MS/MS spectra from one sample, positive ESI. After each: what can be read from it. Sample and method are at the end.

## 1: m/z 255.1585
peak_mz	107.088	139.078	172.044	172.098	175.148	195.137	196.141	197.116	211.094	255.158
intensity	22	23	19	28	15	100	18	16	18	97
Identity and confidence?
Tentative composition C14H23O4+. A better scan would help confirm this. Much of the strong signal is not assigned to this ion. It comes off at 283 s.

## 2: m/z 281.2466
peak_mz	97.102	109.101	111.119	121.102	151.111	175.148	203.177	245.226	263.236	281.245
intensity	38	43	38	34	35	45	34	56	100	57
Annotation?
Probably FA 18:2, C18H32O2, as [M+H]+. It comes off at 378 s.
Fragment ions: 97.102 C7H13+; 109.101 C8H13+; 121.102 C9H13+; 245.226 C18H29+; 263.236 C18H31O+; 281.245 precursor

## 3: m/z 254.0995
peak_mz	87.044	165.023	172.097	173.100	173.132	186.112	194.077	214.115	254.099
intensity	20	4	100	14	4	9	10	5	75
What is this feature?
C10H17NNaO5+; most likely C10H17NO5 as [M+Na]+. No structure assigned. A better scan would help confirm this. It comes off at 527 s.
Ranked candidates for C10H17NO5 [M+Na]+: 0.33 2-[acetyl(2-acetyloxyethyl)amino]ethyl acetate, CC(=O)OCCN(CCOC(C)=O)C(C)=O; 0.67 none of these
Fragment ions: 87.044 C4H7O2+; 172.097 C8H14NO3+; 186.112 C9H16NO3+; 254.099 precursor

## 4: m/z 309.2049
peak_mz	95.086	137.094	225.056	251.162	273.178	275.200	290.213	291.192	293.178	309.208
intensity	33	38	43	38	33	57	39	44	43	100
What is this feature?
Tentative composition C18H29O4+. A better scan would help confirm this. It comes off at 257 s.

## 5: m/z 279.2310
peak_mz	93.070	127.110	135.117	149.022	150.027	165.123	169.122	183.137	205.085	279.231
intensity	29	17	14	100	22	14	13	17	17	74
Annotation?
Tentative composition C18H31O2+. It comes off at 397 s.

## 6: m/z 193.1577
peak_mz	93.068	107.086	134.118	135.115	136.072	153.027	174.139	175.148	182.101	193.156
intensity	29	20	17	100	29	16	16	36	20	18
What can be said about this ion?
Mass differences fit H2O to 175.148. Small ions: 107.086 C8H11+. It comes off at 296 s.

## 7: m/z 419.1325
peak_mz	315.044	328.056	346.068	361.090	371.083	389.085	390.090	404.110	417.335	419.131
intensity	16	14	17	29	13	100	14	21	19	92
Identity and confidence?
C21H23O9+; most likely C21H22O9 as [M+H]+. No structure assigned. Class: Flavonoids. It comes off at 488 s.
Fragment ions: 328.056 C17H12O7+•; 346.068 C17H14O8+•; 361.090 C18H17O8+; 389.085 C19H17O9+; 404.110 C20H20O9+•; 419.131 precursor

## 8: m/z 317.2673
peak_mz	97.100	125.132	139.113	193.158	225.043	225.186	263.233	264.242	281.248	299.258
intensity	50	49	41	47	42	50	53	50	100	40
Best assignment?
Tentative composition C18H37O4+. It comes off at 343 s.

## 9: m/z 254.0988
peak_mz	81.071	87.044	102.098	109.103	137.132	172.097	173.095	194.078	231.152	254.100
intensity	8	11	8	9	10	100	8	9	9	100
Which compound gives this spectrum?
Small ions: 87.044 C4H7O2+. It comes off at 486 s.

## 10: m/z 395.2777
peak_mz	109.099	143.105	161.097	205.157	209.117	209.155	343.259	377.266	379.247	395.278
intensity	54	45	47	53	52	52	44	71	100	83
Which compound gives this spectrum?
Tentative composition C23H39O5+. A better scan would help confirm this. It comes off at 293 s.

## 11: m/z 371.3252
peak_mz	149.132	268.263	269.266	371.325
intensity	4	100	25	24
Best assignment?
Tentative composition C21H43N2O3+. A better scan would help confirm this. It comes off at 329 s.
Fragment ions: 149.132 C11H17+; 268.263 C17H34NO+; 371.325 precursor

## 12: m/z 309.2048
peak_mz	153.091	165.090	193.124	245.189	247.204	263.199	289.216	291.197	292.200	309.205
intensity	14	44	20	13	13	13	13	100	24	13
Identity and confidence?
Tentative composition C18H29O4+. It comes off at 364 s.
Fragment ions: 153.091 C9H13O2+; 165.090 C10H13O2+; 245.189 C17H25O+; 247.204 C17H27O+; 263.199 C17H27O2+; 291.197 C18H27O3+; 309.205 precursor

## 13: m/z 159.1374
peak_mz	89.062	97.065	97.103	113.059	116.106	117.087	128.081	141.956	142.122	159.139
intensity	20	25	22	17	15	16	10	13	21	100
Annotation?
Tentative composition C9H19O2+. It comes off at 318 s.

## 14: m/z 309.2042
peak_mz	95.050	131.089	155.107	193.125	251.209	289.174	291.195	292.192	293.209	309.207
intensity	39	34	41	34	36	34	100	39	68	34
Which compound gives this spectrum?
Tentative composition C18H29O4+. A better scan would help confirm this. Much of the strong signal is not assigned to this ion. It comes off at 336 s.

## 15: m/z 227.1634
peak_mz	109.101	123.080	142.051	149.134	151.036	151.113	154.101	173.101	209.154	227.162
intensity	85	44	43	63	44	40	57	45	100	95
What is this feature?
Mass differences fit H2O to 209.154. Small ions: 151.113 C10H15O+. It comes off at 336 s.

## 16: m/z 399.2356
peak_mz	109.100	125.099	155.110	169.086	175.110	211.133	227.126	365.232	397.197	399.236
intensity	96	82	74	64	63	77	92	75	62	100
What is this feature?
Tentative composition C21H35O7+. A better scan would help confirm this. Much of the strong signal is not assigned to this ion. It comes off at 290 s.

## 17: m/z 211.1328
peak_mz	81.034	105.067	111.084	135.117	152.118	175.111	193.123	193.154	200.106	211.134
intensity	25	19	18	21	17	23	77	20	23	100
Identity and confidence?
Composition C12H19O3+; not identified further. It comes off at 279 s.

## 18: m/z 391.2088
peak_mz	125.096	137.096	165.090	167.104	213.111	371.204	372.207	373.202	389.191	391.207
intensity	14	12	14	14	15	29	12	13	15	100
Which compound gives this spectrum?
Tentative composition C20H32NaO6+. It comes off at 257 s.

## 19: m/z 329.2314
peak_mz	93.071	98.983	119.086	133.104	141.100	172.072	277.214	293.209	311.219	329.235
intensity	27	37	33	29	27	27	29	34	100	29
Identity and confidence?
Tentative composition C18H33O5+. Much of the strong signal is not assigned to this ion. It comes off at 307 s.

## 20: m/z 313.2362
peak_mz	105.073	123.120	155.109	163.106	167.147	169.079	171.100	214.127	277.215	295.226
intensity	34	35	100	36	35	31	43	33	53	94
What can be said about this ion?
Tentative composition C18H33O4+. Much of the strong signal is not assigned to this ion. It comes off at 264 s.

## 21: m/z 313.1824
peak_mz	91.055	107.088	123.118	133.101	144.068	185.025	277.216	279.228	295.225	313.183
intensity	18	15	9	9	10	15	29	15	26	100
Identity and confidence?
Small ions: 133.101 C10H13+, 123.118 C9H15+, 91.055 C7H7+. It comes off at 322 s.

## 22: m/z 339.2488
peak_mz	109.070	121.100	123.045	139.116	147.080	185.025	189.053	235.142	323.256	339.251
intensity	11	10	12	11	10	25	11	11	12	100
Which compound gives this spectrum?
Tentative composition C18H36NaO4+. Another ion of the same compound would help confirm this. It comes off at 342 s.

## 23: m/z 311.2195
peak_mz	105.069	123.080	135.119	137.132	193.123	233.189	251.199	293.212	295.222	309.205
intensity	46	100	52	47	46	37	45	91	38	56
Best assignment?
Mass differences fit C2H4O2 to 251.199. Small ions: 137.132 C10H17+. It comes off at 320 s.

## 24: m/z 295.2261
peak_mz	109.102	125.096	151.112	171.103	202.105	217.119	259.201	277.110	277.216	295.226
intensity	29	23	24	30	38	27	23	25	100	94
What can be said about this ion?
Composition C18H31O3+; not identified further. It comes off at 263 s.

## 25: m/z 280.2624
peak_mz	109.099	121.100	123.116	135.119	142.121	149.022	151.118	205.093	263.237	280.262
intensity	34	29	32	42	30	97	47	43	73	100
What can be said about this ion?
Tentative composition C18H34NO+. Much of the strong signal is not assigned to this ion. It comes off at 358 s.

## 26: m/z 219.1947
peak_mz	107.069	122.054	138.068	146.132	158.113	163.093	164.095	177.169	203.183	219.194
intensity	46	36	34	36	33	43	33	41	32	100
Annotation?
Tentative composition C12H27O3+. The call may need more than this one scan. Much of the strong signal is not assigned to this ion. It comes off at 338 s.

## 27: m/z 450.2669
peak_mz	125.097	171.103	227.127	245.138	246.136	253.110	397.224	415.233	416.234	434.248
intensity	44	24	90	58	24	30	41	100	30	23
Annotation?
Tentative composition C21H40NO9+. It comes off at 272 s.
Fragment ions: 125.097 C8H13O+; 171.103 C9H15O3+; 227.127 C12H19O4+; 245.138 C12H21O5+; 397.224 C21H33O7+; 415.233 C21H35O8+

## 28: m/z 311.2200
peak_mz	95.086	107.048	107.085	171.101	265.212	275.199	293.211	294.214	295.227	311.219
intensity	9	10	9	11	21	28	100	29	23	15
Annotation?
Composition C18H31O4+; not identified further. A better scan would help confirm this. It comes off at 353 s.
Fragment ions: 95.086 C7H11+; 107.048 C7H7O+; 107.085 C8H11+; 171.101 C9H15O3+; 275.199 C18H27O2+; 293.211 C18H29O3+; 311.219 precursor

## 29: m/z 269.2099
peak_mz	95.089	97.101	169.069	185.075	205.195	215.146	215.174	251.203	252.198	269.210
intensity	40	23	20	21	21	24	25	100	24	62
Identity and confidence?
Tentative composition C16H29O3+. A better scan would help confirm this. Much of the strong signal is not assigned to this ion. It comes off at 286 s.

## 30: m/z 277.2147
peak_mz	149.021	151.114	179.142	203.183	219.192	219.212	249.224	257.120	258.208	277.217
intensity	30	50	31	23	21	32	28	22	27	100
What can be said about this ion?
Tentative composition C18H29O2+. A better scan would help confirm this. Much of the strong signal is not assigned to this ion. It comes off at 381 s.

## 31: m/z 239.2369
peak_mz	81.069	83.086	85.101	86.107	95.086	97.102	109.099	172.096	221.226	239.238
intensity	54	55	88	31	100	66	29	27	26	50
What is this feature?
Composition C16H31O+; not identified further. A better scan would help confirm this. It comes off at 474 s.

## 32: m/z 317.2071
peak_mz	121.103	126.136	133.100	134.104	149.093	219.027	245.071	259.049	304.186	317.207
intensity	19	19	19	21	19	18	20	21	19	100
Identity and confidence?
Tentative composition C18H30NaO3+. Another ion of the same compound would help confirm this. Much of the strong signal is not assigned to this ion. It comes off at 383 s.

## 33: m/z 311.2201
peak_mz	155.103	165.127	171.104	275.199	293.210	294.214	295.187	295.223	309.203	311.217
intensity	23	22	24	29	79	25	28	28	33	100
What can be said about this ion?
Mass differences fit H2O to 293.210, 2 H2O to 275.199. It comes off at 276 s.

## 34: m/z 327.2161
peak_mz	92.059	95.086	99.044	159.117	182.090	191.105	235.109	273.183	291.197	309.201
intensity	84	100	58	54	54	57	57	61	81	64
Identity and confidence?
Tentative composition C18H31O5+. Much of the strong signal is not assigned to this ion. It comes off at 300 s.

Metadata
Source: Homo sapiens
MS platform: maXis
Material: skin of right hand
Title: Amazon urbanization skin and environmental samples
Keywords: Amazon, skin, environment, urbanization
Repository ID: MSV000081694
